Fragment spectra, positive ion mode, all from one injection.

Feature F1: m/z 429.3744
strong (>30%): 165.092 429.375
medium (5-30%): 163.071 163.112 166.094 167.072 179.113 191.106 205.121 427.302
Ion formula probably C29H49O2+. Retention 557 s.

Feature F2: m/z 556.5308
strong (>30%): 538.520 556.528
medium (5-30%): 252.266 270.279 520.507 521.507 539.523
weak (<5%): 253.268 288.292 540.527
C34H70NO4+; most likely C34H69NO4 as [M+H]+. No structure assigned. Retention 557 s.
Annotated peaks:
- 556.528: C34H70NO4+ (precursor)
- 538.520: C34H68NO3+ loss of H2O
- 520.507: C34H66NO2+ loss of 2 H2O
- 270.279: C17H36NO+
- 252.266: C17H34N+

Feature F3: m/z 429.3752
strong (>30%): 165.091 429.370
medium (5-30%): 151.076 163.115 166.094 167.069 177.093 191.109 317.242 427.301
The ion is C29H49O2+. This scan alone may not settle the call. Retention 557 s.

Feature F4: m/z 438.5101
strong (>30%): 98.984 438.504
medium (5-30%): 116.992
Likely inorganic or metal-containing ion. Retention 558 s.

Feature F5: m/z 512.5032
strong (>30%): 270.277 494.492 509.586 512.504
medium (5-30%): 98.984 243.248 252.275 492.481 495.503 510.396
Tentatively the lipid Cer 32:0;O2 (C32H65NO3, [M+H]+). Retention 560 s.

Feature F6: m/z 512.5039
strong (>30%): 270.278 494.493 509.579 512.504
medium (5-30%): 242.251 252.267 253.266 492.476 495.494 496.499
C32H66NO3+; most likely C32H65NO3 as [M+H]+. No structure assigned. Retention 561 s.
Annotated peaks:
- 512.504: C32H66NO3+ (precursor)
- 494.493: C32H64NO2+ loss of H2O
- 270.278: C17H36NO+
- 252.267: C17H34N+

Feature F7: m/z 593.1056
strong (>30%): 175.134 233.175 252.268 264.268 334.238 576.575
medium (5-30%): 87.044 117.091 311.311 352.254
Low-mass fragments fit 117.091 C6H13O2+, 87.044 C4H7O2+. Formula: undetermined. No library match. Retention 561 s.

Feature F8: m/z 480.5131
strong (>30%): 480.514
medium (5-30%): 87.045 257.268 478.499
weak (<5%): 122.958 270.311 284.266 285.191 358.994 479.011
Ion formula probably C32H66NO+. Retention 562 s.

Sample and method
Organism: Homo sapiens
Instrument: maXis
Study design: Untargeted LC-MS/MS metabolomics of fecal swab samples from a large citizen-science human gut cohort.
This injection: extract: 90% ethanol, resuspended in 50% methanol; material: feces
Title: AmericanGut3K dataset
Tags: Fecal
Repository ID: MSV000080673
